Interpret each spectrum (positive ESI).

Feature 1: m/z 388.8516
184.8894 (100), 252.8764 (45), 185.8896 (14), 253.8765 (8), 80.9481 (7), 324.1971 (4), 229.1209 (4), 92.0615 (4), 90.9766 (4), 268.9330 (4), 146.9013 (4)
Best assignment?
Reads as inorganic or metal-containing ion. It comes off at 6.9 min.

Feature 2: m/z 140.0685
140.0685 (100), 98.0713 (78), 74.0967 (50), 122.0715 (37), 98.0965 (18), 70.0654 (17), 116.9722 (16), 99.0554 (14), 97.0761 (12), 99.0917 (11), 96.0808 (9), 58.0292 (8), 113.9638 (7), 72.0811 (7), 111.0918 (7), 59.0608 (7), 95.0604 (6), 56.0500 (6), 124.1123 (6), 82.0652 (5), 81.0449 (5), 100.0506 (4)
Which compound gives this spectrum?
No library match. Formula: undetermined. Fragments with one fitting formula: 100.0506 C3H6N3O+, 99.0554 C4H7N2O+, 98.0713 C4H8N3+, 95.0604 C5H7N2+, 81.0449 C4H5N2+, 72.0811 C4H10N+, 70.0654 C4H8N+, 59.0608 C2H7N2+, 58.0292 C2H4NO+, 56.0500 C3H6N+. Commonly read as 70.0654 (proline immonium), though other structures fit. It comes off at 6.9 min.

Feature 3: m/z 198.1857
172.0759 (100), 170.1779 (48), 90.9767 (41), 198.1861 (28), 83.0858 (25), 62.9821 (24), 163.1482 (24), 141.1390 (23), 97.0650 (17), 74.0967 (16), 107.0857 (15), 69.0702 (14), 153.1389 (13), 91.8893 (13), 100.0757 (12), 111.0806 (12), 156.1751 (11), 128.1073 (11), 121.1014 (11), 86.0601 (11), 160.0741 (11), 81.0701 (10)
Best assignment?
Ion C12H24NO+, likely [M+H]+ of C12H23NO; structure open. Much of the strong signal is not assigned to this ion. It comes off at 7.0 min.

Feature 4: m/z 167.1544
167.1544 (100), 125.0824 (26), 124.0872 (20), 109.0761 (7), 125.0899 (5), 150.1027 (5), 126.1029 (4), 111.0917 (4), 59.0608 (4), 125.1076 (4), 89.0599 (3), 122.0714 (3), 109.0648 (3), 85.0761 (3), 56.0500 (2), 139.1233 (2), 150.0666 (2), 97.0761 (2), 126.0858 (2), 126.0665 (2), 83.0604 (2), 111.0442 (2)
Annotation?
Best ion formula, uncertain: C10H19N2+. This spectrum alone may not be enough to confirm it. It comes off at 7.1 min.

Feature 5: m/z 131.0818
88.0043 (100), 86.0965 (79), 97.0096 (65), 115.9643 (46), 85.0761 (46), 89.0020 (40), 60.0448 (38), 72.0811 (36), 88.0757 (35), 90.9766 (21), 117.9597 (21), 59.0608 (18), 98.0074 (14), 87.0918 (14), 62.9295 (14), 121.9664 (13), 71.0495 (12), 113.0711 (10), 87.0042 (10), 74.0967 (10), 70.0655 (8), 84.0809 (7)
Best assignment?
Ion C5H11N2O2+, likely [M+H]+ of C5H10N2O2; structure open. Much of the strong signal is not assigned to this ion. It comes off at 7.0 min.

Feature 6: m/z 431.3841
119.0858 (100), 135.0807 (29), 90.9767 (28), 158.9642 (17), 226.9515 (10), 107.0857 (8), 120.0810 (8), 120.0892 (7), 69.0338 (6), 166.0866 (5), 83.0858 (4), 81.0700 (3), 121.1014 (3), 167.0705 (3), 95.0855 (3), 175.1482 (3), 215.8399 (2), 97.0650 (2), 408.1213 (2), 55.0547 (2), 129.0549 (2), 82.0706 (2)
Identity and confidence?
Best ion formula, uncertain: C24H51N2O4+. Another ion of the same compound would help confirm this. It comes off at 7.0 min.
Annotated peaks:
  69.0338 C4H5O+
  83.0858 C6H11+
  107.0857 C8H11+
  119.0858 C9H11+
  120.0810 C8H10N+
  135.0807 C9H11O+
  166.0866 C9H12NO2+

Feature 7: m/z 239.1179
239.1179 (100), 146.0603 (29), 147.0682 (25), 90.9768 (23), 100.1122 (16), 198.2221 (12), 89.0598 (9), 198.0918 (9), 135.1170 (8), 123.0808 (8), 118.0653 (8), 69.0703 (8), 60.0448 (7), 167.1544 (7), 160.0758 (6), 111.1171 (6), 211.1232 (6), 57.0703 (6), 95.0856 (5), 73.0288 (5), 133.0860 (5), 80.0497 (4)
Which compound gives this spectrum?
Ion C15H15N2O+, likely [M+H]+ of C15H14N2O; structure open. A better scan would help confirm this. It comes off at 6.9 min.
Chance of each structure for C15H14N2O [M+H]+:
  1-methyl-3-(pyridin-4-ylmethyl)-3H-indol-2-one, CN1C(=O)C(Cc2ccncc2)c2ccccc21 (0.09)
  1-methyl-3-(pyridin-3-ylmethyl)-3H-indol-2-one, CN1C(=O)C(Cc2cccnc2)c2ccccc21 (0.03)
  something else (0.88)
Annotated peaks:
  57.0703 C4H9+
  60.0448 C2H6NO+
  69.0703 C5H9+
  80.0497 C5H6N+
  95.0856 C7H11+
  118.0653 C8H8N+
  123.0808 C8H11O+
  146.0603 C9H8NO+ (loss of C6H7N)
  147.0682 C9H9NO+•
  160.0758 C10H10NO+ (loss of C5H5N)
  198.0918 C13H12NO+ (loss of C2H3N)
  211.1232 C14H15N2+ (loss of CO)
  239.1179 C15H15N2O+ precursor

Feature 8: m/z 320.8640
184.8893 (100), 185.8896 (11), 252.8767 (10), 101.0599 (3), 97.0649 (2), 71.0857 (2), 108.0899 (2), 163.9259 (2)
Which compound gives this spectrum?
Reads as inorganic or metal-containing ion. It comes off at 7.0 min.

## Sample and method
Species: Mus musculus
Instrument: Q Exactive
Preparation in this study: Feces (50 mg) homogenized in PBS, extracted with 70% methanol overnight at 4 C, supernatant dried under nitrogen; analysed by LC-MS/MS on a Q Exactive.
Material: feces
Study: Mono-Colonized GF Reporter Mice
Repository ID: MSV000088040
